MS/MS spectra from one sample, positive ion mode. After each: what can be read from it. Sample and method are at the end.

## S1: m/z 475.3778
Peak: 95.0852, Intensity: 23 = C7H11+
Peak: 107.0847, Intensity: 31 = C8H11+
Peak: 109.1007, Intensity: 46 = C8H13+
Peak: 121.0998, Intensity: 36
Peak: 123.1166, Intensity: 32
Peak: 125.0942, Intensity: 23
Peak: 133.1013, Intensity: 32
Peak: 135.1160, Intensity: 78
Peak: 147.1164, Intensity: 41
Peak: 149.1337, Intensity: 42
Peak: 159.1164, Intensity: 36
Peak: 161.1329, Intensity: 35
Peak: 173.1313, Intensity: 26
Peak: 175.1491, Intensity: 44
Peak: 177.1644, Intensity: 46 = C13H21+
Peak: 189.1630, Intensity: 25 = C14H21+
Peak: 191.1771, Intensity: 34
Peak: 201.1623, Intensity: 29
Peak: 203.1772, Intensity: 40
Peak: 207.1738, Intensity: 39 = C14H23O+
Peak: 215.1792, Intensity: 33 = C16H23+
Peak: 343.2972, Intensity: 51
Peak: 421.3479, Intensity: 29 = C30H45O+ (loss of 3 H2O)
Peak: 423.3606, Intensity: 100
Peak: 439.3552, Intensity: 71 = C30H47O2+ (loss of 2 H2O)
Peak: 441.3714, Intensity: 88
Peak: 457.3638, Intensity: 48
Peak: 475.3775, Intensity: 90 = precursor
-> The ion is C30H51O4+. Elutes at 515 s.

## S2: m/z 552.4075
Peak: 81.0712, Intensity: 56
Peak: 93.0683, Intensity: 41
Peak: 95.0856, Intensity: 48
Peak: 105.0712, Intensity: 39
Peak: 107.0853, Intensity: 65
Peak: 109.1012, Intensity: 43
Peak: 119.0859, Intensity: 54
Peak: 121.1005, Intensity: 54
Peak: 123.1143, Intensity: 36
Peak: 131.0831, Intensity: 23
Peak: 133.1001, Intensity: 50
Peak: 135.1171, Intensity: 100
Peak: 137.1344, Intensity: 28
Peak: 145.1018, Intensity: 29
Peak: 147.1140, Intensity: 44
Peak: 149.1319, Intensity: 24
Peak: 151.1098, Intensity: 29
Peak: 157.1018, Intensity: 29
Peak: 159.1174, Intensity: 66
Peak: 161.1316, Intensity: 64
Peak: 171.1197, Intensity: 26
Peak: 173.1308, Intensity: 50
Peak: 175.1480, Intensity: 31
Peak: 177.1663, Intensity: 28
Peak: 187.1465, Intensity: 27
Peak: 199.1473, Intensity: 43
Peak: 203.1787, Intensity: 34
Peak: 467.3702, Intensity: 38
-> Fragments with one fitting formula: 157.1018 C12H13+, 145.1018 C11H13+, 119.0859 C9H11+, 109.1012 C8H13+, 107.0853 C8H11+, 95.0856 C7H11+. Formula: undetermined. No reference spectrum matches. Elutes at 515 s.

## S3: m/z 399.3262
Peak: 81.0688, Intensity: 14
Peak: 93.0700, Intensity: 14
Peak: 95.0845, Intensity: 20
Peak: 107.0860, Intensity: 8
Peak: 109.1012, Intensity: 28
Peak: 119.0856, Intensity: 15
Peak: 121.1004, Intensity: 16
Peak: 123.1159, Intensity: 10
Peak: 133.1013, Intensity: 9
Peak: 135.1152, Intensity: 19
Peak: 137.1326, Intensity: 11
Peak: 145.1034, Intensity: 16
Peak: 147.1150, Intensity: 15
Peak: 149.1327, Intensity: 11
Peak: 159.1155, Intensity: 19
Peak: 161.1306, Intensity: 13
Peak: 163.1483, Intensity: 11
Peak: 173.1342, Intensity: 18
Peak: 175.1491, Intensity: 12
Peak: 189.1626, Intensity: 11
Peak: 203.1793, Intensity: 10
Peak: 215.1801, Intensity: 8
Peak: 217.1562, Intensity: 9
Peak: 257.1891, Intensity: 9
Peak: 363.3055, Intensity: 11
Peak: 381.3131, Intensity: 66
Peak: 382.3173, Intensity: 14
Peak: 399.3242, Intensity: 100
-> The ion is C27H43O2+. Elutes at 517 s.

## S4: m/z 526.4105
Peak: 81.0699, Intensity: 50 = C6H9+
Peak: 93.0701, Intensity: 44 = C7H9+
Peak: 95.0853, Intensity: 69 = C7H11+
Peak: 105.0699, Intensity: 38 = C8H9+
Peak: 107.0851, Intensity: 75 = C8H11+
Peak: 109.1013, Intensity: 78 = C8H13+
Peak: 119.0844, Intensity: 42
Peak: 121.1011, Intensity: 76
Peak: 123.1166, Intensity: 51
Peak: 133.1002, Intensity: 53
Peak: 135.1169, Intensity: 100
Peak: 137.1325, Intensity: 39 = C10H17+
Peak: 145.1010, Intensity: 54 = C11H13+
Peak: 147.1166, Intensity: 91
Peak: 149.1325, Intensity: 57
Peak: 159.1171, Intensity: 72
Peak: 161.1320, Intensity: 77
Peak: 163.1477, Intensity: 37
Peak: 173.1324, Intensity: 52 = C13H17+
Peak: 175.1483, Intensity: 56
Peak: 177.1629, Intensity: 62 = C13H21+
Peak: 187.1484, Intensity: 34 = C14H19+
Peak: 189.1646, Intensity: 36 = C14H21+
Peak: 201.1630, Intensity: 45 = C15H21+
Peak: 203.1788, Intensity: 77
Peak: 273.2192, Intensity: 67
Peak: 291.2310, Intensity: 47 = C19H31O2+
Peak: 423.3618, Intensity: 78
-> Ion C30H56NO6+, likely [M+NH4]+ of C30H52O6; structure open. Elutes at 518 s.

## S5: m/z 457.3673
Peak: 81.0696, Intensity: 15 = C6H9+
Peak: 95.0860, Intensity: 16 = C7H11+
Peak: 107.0854, Intensity: 39 = C8H11+
Peak: 109.1011, Intensity: 19 = C8H13+
Peak: 119.0848, Intensity: 13 = C9H11+
Peak: 121.1021, Intensity: 31
Peak: 123.0795, Intensity: 11 = C8H11O+
Peak: 125.0964, Intensity: 17 = C8H13O+
Peak: 135.1171, Intensity: 18
Peak: 137.1323, Intensity: 17 = C10H17+
Peak: 147.1166, Intensity: 18
Peak: 149.1329, Intensity: 15
Peak: 159.1172, Intensity: 12
Peak: 161.1325, Intensity: 10
Peak: 163.1108, Intensity: 13 = C11H15O+
Peak: 165.1268, Intensity: 30 = C11H17O+
Peak: 173.1323, Intensity: 11 = C13H17+
Peak: 175.1478, Intensity: 13
Peak: 177.1630, Intensity: 11 = C13H21+
Peak: 203.1763, Intensity: 10
Peak: 268.1520, Intensity: 17
Peak: 275.2356, Intensity: 43
Peak: 295.1706, Intensity: 12
Peak: 303.2307, Intensity: 43 = C20H31O2+
Peak: 421.3463, Intensity: 10 = C30H45O+ (loss of 2 H2O)
Peak: 439.3563, Intensity: 99 = C30H47O2+ (loss of H2O)
Peak: 440.3616, Intensity: 19
Peak: 457.3658, Intensity: 100 = precursor
-> Ion C30H49O3+, likely [M+H]+ of C30H48O3; structure open. Elutes at 519 s.

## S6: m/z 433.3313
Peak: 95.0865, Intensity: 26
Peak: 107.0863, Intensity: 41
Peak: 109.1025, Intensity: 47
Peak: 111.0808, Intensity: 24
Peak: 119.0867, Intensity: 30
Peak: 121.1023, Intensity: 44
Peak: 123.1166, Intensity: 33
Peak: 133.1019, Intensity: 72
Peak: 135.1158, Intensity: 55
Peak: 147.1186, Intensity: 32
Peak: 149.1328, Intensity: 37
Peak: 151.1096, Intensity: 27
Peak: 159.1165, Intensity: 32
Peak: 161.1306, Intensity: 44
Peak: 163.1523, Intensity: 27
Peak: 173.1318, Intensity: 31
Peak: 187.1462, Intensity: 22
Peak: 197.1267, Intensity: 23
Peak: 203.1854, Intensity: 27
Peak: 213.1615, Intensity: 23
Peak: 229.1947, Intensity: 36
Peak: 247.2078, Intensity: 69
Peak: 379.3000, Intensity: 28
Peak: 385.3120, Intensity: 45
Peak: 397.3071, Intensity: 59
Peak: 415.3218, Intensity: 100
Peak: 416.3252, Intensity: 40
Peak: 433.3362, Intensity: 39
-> The ion is C27H45O4+. Elutes at 520 s.

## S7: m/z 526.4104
Peak: 81.0707, Intensity: 33 = C6H9+
Peak: 93.0697, Intensity: 40 = C7H9+
Peak: 95.0855, Intensity: 59 = C7H11+
Peak: 107.0855, Intensity: 73 = C8H11+
Peak: 109.1009, Intensity: 74 = C8H13+
Peak: 119.0847, Intensity: 44 = C9H11+
Peak: 121.1015, Intensity: 68
Peak: 123.1169, Intensity: 43
Peak: 125.0959, Intensity: 35 = C8H13O+
Peak: 133.1005, Intensity: 54
Peak: 135.1165, Intensity: 100
Peak: 137.1326, Intensity: 29 = C10H17+
Peak: 145.1012, Intensity: 38 = C11H13+
Peak: 147.1163, Intensity: 54
Peak: 149.1317, Intensity: 44
Peak: 151.1110, Intensity: 34 = C10H15O+
Peak: 159.1162, Intensity: 56
Peak: 161.1317, Intensity: 61
Peak: 173.1314, Intensity: 34 = C13H17+
Peak: 175.1475, Intensity: 46
Peak: 177.1632, Intensity: 55 = C13H21+
Peak: 189.1638, Intensity: 29 = C14H21+
Peak: 201.1638, Intensity: 33 = C15H21+
Peak: 203.1795, Intensity: 54
Peak: 273.2198, Intensity: 63
Peak: 291.2307, Intensity: 65 = C19H31O2+
Peak: 423.3622, Intensity: 66
Peak: 457.3675, Intensity: 28
-> Ion C30H56NO6+, likely [M+NH4]+ of C30H52O6; structure open. Elutes at 523 s.

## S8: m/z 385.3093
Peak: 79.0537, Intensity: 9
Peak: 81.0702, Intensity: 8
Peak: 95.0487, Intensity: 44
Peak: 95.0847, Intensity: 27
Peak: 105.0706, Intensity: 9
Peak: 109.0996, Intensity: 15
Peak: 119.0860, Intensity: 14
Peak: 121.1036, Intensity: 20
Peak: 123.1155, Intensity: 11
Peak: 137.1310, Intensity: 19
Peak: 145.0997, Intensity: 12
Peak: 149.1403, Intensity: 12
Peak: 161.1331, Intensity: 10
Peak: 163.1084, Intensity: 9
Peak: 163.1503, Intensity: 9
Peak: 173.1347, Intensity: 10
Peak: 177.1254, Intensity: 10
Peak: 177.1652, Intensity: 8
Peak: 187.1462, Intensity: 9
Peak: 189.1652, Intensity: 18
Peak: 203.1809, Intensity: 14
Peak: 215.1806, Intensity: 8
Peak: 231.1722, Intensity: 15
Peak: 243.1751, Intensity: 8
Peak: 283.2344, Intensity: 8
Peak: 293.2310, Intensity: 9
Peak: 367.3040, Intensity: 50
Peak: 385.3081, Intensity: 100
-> Ion formula probably C26H41O2+. Elutes at 523 s.

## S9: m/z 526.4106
Peak: 81.0702, Intensity: 44 = C6H9+
Peak: 93.0697, Intensity: 47 = C7H9+
Peak: 95.0853, Intensity: 55 = C7H11+
Peak: 105.0708, Intensity: 32 = C8H9+
Peak: 107.0848, Intensity: 53 = C8H11+
Peak: 109.1013, Intensity: 60 = C8H13+
Peak: 119.0856, Intensity: 32 = C9H11+
Peak: 121.1006, Intensity: 48
Peak: 123.1171, Intensity: 29
Peak: 125.0966, Intensity: 44 = C8H13O+
Peak: 133.1008, Intensity: 47
Peak: 135.1166, Intensity: 100
Peak: 137.1321, Intensity: 26 = C10H17+
Peak: 145.1012, Intensity: 41 = C11H13+
Peak: 147.1170, Intensity: 44
Peak: 149.1323, Intensity: 42
Peak: 151.1116, Intensity: 30 = C10H15O+
Peak: 159.1175, Intensity: 47
Peak: 161.1329, Intensity: 65
Peak: 173.1324, Intensity: 29 = C13H17+
Peak: 175.1482, Intensity: 46
Peak: 177.1635, Intensity: 54 = C13H21+
Peak: 189.1645, Intensity: 25 = C14H21+
Peak: 201.1626, Intensity: 28
Peak: 203.1789, Intensity: 62
Peak: 273.2214, Intensity: 60 = C19H29O+
Peak: 291.2313, Intensity: 57 = C19H31O2+
Peak: 423.3582, Intensity: 53
-> Ion C30H56NO6+, likely [M+NH4]+ of C30H52O6; structure open. Elutes at 524 s.

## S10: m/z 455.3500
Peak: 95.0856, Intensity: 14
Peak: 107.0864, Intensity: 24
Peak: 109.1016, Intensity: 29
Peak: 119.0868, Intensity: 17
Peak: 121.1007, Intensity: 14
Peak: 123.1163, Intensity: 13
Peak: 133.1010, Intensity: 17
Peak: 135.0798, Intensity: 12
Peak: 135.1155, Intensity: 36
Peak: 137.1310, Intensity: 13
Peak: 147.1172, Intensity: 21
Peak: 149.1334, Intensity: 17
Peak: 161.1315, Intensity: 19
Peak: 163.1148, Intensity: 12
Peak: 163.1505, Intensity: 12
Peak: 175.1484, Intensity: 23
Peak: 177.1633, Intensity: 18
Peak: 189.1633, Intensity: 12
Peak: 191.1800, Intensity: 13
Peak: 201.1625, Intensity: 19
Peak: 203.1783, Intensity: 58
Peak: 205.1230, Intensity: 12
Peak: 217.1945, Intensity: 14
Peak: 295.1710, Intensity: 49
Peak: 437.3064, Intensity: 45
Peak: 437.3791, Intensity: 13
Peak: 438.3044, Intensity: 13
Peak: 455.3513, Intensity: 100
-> Ion formula probably C30H47O3+. Elutes at 524 s.

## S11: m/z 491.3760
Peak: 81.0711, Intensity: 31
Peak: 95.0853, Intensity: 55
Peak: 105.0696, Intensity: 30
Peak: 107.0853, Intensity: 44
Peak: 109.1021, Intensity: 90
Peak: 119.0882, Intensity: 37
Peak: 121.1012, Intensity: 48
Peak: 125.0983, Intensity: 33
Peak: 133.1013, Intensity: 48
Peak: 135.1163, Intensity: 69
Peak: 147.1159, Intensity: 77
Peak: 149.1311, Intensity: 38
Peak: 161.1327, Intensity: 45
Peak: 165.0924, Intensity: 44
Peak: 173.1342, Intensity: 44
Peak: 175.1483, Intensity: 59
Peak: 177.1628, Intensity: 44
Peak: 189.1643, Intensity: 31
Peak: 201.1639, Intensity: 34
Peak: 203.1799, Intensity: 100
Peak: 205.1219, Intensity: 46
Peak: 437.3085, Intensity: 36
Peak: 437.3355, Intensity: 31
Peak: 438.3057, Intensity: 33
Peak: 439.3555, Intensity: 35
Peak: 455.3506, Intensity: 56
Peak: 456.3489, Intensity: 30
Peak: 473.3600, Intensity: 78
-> Fragments with one fitting formula: 107.0853 C8H11+, 105.0696 C8H9+, 95.0853 C7H11+. Formula: undetermined. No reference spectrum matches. Elutes at 526 s.

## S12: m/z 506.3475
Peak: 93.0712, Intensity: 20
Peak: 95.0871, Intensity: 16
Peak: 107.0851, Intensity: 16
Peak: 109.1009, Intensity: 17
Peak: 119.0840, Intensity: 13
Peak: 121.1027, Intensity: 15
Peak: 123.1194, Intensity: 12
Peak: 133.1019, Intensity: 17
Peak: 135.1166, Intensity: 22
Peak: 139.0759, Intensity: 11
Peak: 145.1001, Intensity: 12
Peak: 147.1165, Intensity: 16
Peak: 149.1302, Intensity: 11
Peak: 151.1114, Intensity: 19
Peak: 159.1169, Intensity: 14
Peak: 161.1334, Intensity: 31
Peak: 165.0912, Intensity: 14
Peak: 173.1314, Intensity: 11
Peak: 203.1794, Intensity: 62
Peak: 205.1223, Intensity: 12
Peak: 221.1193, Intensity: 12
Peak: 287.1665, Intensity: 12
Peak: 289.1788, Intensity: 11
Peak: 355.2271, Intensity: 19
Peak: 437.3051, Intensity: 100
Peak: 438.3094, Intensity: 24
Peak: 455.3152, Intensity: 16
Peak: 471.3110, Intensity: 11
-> Ion C29H48NO6+, likely [M+NH4]+ of C29H44O6; structure open. Elutes at 526 s.

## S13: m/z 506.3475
Peak: 93.0706, Intensity: 18 = C7H9+
Peak: 95.0860, Intensity: 25 = C7H11+
Peak: 105.0697, Intensity: 11 = C8H9+
Peak: 107.0860, Intensity: 17 = C8H11+
Peak: 109.1014, Intensity: 25 = C8H13+
Peak: 119.0852, Intensity: 13 = C9H11+
Peak: 121.1019, Intensity: 13
Peak: 123.1172, Intensity: 14
Peak: 133.1017, Intensity: 18
Peak: 135.1169, Intensity: 30
Peak: 139.0767, Intensity: 16
Peak: 147.1165, Intensity: 20
Peak: 149.1334, Intensity: 13
Peak: 151.1124, Intensity: 15 = C10H15O+
Peak: 159.1179, Intensity: 16
Peak: 161.1325, Intensity: 38
Peak: 165.0557, Intensity: 11
Peak: 165.0914, Intensity: 14 = C10H13O2+
Peak: 173.1326, Intensity: 14 = C13H17+
Peak: 189.1651, Intensity: 12
Peak: 203.1797, Intensity: 25
Peak: 215.1796, Intensity: 13 = C16H23+
Peak: 221.1174, Intensity: 12 = C13H17O3+
Peak: 289.1793, Intensity: 17 = C18H25O3+
Peak: 355.2265, Intensity: 29
Peak: 437.3058, Intensity: 100
Peak: 438.3090, Intensity: 16
Peak: 455.3156, Intensity: 12
-> Ion C29H48NO6+, likely [M+NH4]+ of C29H44O6; structure open. Elutes at 531 s.

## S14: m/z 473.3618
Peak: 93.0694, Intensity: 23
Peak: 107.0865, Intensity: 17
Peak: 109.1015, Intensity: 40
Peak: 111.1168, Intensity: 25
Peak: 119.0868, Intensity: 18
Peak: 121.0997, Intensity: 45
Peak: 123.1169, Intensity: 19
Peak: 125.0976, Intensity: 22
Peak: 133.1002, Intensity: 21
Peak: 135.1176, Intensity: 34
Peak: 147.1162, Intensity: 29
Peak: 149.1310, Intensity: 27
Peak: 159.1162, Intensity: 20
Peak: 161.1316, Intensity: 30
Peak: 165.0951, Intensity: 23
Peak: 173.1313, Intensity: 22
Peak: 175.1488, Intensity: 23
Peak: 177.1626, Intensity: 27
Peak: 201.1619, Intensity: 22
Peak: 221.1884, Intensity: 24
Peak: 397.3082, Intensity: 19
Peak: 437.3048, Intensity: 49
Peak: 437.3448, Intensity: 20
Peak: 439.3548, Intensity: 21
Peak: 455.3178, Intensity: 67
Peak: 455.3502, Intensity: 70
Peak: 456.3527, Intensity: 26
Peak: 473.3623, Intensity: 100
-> The ion is C30H49O4+. Elutes at 531 s.

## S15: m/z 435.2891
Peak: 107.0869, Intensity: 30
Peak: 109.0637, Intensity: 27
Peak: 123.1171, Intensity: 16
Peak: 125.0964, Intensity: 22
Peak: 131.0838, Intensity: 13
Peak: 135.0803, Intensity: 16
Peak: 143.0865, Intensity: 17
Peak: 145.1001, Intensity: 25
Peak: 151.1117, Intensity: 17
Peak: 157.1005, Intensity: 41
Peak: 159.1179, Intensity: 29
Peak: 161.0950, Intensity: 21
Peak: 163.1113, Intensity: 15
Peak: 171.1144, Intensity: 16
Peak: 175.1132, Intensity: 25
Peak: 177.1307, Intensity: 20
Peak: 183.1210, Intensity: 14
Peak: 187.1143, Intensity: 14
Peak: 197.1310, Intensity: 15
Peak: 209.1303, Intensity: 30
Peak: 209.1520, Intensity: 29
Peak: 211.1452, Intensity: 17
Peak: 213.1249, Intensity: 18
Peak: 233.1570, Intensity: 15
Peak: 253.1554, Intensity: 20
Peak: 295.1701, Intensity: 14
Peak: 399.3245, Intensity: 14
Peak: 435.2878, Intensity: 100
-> Ion formula probably C29H39O3+. This scan alone may not settle the call. Elutes at 533 s.

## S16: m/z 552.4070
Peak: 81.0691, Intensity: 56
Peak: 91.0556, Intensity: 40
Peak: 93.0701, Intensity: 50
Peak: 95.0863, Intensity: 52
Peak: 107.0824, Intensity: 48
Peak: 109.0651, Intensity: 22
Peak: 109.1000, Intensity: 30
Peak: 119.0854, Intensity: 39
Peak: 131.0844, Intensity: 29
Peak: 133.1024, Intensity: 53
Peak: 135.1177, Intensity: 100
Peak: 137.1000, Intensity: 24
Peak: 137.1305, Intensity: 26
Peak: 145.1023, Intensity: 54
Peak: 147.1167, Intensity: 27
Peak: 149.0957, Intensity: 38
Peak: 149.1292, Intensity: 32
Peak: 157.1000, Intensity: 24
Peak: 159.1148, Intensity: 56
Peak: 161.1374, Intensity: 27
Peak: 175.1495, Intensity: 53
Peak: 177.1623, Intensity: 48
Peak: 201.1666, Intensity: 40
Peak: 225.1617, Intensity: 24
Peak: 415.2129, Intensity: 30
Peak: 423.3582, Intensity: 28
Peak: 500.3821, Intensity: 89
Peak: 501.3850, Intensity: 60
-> Fragments with one fitting formula: 119.0854 C9H11+, 109.0651 C7H9O+, 93.0701 C7H9+. Formula: undetermined. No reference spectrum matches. Elutes at 533 s.

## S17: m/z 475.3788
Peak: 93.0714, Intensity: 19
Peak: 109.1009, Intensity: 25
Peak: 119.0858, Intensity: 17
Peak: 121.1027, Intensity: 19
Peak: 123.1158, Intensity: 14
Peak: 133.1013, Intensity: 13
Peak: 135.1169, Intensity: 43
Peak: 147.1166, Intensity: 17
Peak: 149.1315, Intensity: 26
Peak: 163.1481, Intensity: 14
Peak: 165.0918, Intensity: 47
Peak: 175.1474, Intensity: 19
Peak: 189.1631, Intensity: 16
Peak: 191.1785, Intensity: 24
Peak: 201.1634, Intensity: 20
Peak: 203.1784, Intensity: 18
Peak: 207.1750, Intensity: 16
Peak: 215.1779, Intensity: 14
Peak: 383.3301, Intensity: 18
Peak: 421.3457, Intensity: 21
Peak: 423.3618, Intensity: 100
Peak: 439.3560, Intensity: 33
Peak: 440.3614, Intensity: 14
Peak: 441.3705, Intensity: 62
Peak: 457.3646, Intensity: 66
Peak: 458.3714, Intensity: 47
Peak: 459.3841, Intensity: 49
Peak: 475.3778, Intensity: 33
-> The ion is C30H51O4+. Elutes at 534 s.

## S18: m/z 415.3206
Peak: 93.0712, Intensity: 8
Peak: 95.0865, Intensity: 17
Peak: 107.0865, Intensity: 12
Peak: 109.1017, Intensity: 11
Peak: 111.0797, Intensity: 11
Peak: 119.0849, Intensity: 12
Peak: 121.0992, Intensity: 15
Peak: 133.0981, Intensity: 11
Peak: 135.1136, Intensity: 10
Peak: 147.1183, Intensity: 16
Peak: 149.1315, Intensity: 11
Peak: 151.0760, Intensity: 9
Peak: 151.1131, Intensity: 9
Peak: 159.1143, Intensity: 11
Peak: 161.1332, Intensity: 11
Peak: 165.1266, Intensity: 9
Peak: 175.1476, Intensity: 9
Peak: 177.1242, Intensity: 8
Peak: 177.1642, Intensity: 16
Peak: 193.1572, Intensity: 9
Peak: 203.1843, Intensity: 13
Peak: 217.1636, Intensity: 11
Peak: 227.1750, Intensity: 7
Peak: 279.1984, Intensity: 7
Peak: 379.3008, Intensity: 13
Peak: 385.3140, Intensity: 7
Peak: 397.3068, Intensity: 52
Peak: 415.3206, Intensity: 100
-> The ion is C27H43O3+. Elutes at 536 s.

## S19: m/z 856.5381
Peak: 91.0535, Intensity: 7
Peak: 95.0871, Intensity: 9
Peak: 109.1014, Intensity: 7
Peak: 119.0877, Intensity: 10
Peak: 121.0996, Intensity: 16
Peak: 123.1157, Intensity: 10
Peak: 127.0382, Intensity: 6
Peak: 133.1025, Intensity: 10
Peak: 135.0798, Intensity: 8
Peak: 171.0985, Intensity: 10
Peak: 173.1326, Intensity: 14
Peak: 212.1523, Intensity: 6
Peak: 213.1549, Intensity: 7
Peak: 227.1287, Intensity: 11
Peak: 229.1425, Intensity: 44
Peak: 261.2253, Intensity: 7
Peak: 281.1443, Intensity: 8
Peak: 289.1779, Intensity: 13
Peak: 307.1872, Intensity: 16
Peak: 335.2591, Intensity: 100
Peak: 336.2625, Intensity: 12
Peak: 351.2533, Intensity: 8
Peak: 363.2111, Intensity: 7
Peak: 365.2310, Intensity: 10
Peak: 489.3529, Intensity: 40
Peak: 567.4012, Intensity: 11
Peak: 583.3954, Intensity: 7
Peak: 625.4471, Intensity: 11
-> Fragments with one fitting formula: 173.1326 C13H17+, 109.1014 C8H13+. Formula: undetermined. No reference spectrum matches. Elutes at 536 s.

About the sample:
Source given for the study: eudicotyledons
MS platform: Maxis II q-TOF
Preparation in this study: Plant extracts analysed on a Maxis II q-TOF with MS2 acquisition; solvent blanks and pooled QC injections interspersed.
Project: Various plant parts
